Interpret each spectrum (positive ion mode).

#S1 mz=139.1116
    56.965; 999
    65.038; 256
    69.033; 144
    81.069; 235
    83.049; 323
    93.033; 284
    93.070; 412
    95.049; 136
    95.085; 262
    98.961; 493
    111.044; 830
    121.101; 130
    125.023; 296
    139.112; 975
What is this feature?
The ion is C9H15O+. Retention time: 542 s.

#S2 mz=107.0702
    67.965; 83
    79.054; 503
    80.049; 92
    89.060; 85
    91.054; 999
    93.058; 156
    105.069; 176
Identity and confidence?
The ion is C4H11O3+. A better scan would help confirm this. Much of the strong signal is not assigned to this ion. Retention time: 537 s.

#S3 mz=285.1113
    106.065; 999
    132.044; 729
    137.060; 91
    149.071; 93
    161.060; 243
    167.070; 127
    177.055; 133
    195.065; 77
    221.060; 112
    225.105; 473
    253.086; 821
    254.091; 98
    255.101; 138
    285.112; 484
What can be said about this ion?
Tentative composition C17H17O4+. A better scan would help confirm this. Retention time: 533 s.

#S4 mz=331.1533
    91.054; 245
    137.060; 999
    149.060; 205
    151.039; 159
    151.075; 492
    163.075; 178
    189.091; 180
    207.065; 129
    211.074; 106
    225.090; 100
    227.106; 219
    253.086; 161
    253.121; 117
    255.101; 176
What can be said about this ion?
Ion C19H23O5+, likely [M+H]+ of C19H22O5; structure open. Confidence 0.85. Retention time: 533 s.
Peak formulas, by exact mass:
91.054 C7H7+
137.060 C8H9O2+ loss of C11H14O3
149.060 C9H9O2+ loss of C10H14O3
151.039 C8H7O3+ loss of C11H16O2
151.075 C9H11O2+ loss of C10H12O3
163.075 C10H11O2+ loss of C9H12O3
189.091 C12H13O2+ loss of C7H10O3
207.065 C11H11O4+ loss of C8H12O
211.074 C14H11O2+ loss of C5H12O3
225.090 C15H13O2+ loss of C4H10O3
227.106 C15H15O2+ loss of C4H8O3
253.086 C16H13O3+ loss of C3H10O2
253.121 C17H17O2+ loss of C2H6O3
255.101 C16H15O3+ loss of C3H8O2

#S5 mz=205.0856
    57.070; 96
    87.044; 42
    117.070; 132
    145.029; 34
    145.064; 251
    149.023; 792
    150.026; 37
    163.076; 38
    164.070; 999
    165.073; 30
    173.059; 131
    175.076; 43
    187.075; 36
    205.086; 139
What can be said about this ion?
The ion is C12H13O3+. Confidence 0.96. Retention time: 540 s.
Structure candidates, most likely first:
Monobutyl phthalate, CCCCOC(=O)c1ccccc1C(=O)O as [M+H-H2O]+, p=0.21
Diethyl phthalate, CCOC(=O)c1ccccc1C(=O)OCC as [M+H-H2O]+, p=0.04
methyl 2,3-dihydro-1-benzoxepine-4-carboxylate, COC(=O)C1=Cc2ccccc2OCC1 as [M+H]+, p=0.03
not listed, p=0.72
Peak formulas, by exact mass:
57.070 C4H9+ loss of C8H4O3
87.044 C4H7O2+ loss of C8H6O
117.070 C9H9+ loss of C3H4O3
145.064 C10H9O+ loss of C2H4O2
149.023 C8H5O3+ loss of C4H8
173.059 C11H9O2+ loss of CH4O
175.076 C11H11O2+ loss of CH2O
205.086 C12H13O3+ precursor

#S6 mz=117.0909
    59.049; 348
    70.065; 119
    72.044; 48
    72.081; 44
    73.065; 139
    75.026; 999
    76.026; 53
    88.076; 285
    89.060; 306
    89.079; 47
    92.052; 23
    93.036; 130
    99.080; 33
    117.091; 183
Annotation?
Mass differences fit C2H4 to 89.060. Fragments with one fitting formula: 89.060 C4H9O2+, 88.076 C4H10NO+, 73.065 C4H9O+, 70.065 C4H8N+, 59.049 C3H7O+. Retention time: 537 s.

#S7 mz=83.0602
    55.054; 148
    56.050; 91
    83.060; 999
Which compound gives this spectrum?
Ion C4H7N2+, likely [M+H]+ of C4H6N2; structure open. Retention time: 535 s.

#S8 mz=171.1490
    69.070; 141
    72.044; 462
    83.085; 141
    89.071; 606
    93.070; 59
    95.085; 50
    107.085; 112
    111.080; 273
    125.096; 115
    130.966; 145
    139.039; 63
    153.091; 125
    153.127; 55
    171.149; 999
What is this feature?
Ion C9H19N2O+, likely [M+H]+ of C9H18N2O; structure open. A better scan would help confirm this. Confidence 0.92. Retention time: 541 s.
Structure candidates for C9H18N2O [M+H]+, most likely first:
3-Cyclohexyl-1,1-dimethylurea, CN(C)C(=O)NC1CCCCC1, p=0.20
not listed, p=0.80
Peak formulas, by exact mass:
69.070 C5H9+ loss of C4H10N2O
72.044 C3H6NO+ loss of C6H13N
83.085 C6H11+ loss of C3H8N2O
89.071 C3H9N2O+ loss of C6H10
93.070 C7H9+ loss of C2H10N2O
95.085 C7H11+ loss of C2H8N2O
107.085 C8H11+ loss of CH8N2O
111.080 C7H11O+ loss of C2H8N2
125.096 C8H13O+ loss of CH6N2
171.149 C9H19N2O+ precursor

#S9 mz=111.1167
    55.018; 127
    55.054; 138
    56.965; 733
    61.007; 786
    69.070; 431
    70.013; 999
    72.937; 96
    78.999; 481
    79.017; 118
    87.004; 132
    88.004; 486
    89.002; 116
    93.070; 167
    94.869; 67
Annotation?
Tentative composition C8H15+. Possibly formed in the source. Much of the strong signal is not assigned to this ion. Retention time: 542 s.

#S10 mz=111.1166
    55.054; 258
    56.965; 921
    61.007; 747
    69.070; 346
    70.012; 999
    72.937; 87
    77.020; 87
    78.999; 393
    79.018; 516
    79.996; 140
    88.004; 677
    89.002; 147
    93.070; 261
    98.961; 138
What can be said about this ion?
Tentative composition C8H15+. Possibly formed in the source. Much of the strong signal is not assigned to this ion. Retention time: 531 s.

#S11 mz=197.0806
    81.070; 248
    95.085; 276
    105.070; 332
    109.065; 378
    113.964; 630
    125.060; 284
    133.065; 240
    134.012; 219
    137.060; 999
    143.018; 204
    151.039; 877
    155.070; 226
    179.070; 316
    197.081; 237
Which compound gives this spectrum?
Ion C10H13O4+, likely [M+H]+ of C10H12O4; structure open. Confidence 0.74. Retention time: 538 s.
Peak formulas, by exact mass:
81.070 C6H9+ loss of C4H4O4
95.085 C7H11+ loss of C3H2O4
105.070 C8H9+ loss of C2H4O4
109.065 C7H9O+ loss of C3H4O3
125.060 C7H9O2+ loss of C3H4O2
133.065 C9H9O+ loss of CH2O2 + H2O
137.060 C8H9O2+ loss of C2H4O2
151.039 C8H7O3+ loss of C2H6O
155.070 C8H11O3+ loss of C2H2O
179.070 C10H11O3+ loss of H2O
197.081 C10H13O4+ precursor

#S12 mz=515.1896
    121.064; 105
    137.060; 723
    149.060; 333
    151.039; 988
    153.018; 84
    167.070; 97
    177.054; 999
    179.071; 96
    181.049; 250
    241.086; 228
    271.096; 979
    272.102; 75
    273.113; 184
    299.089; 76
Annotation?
Ion C27H31O10+, likely [M+H]+ of C27H30O10; structure open. Confidence 0.79. Retention time: 532 s.
Structure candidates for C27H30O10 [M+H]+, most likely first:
COc1cc(C(CO)C(=O)c2ccc(OC(CO)C(O)c3ccc(O)c(OC)c3)c(OC)c2)ccc1O, p=0.34
not listed, p=0.66
Peak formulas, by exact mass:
121.064 C8H9O+
137.060 C8H9O2+
149.060 C9H9O2+
151.039 C8H7O3+
153.018 C7H5O4+
167.070 C9H11O3+
177.054 C10H9O3+
179.071 C10H11O3+
181.049 C9H9O4+
241.086 C15H13O3+
271.096 C16H15O4+
273.113 C16H17O4+

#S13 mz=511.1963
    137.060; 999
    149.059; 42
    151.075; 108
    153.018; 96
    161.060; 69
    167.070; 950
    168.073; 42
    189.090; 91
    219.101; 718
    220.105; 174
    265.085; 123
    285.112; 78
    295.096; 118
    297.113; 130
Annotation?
Tentative composition C28H31O9+. Confidence 0.69. Retention time: 532 s.
Peak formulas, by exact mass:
137.060 C8H9O2+
149.059 C9H9O2+
151.075 C9H11O2+
153.018 C7H5O4+
161.060 C10H9O2+
167.070 C9H11O3+
189.090 C12H13O2+
219.101 C13H15O3+
265.085 C17H13O3+
285.112 C17H17O4+
295.096 C18H15O4+
297.113 C18H17O4+

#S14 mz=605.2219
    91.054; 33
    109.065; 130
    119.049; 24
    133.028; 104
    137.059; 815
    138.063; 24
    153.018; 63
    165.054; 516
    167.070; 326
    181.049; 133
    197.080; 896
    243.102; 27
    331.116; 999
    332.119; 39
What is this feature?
Ion C30H37O13+, likely [M+H]+ of C30H36O13; structure open. Confidence 0.88. Retention time: 530 s.
Peak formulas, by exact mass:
109.065 C7H9O+
133.028 C8H5O2+
137.059 C8H9O2+
153.018 C7H5O4+
165.054 C9H9O3+
167.070 C9H11O3+
181.049 C9H9O4+
197.080 C10H13O4+
331.116 C18H19O6+

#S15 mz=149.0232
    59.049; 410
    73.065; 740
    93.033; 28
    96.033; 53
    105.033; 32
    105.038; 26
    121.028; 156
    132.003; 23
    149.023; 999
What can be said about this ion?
Tentative composition C8H5O3+. A better scan would help confirm this. Retention time: 536 s.

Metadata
Organisms in the study include: Bacteria, Fungi
Acquired on: Q Exactive Plus
Material: wood shavings extract
Method: reverse phase LC-MS/MS, Q Exactive Plus
Extract: 50% methanol soak
Dataset: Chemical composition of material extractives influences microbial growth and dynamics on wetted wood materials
Keywords: metabolomics, built environment, wood
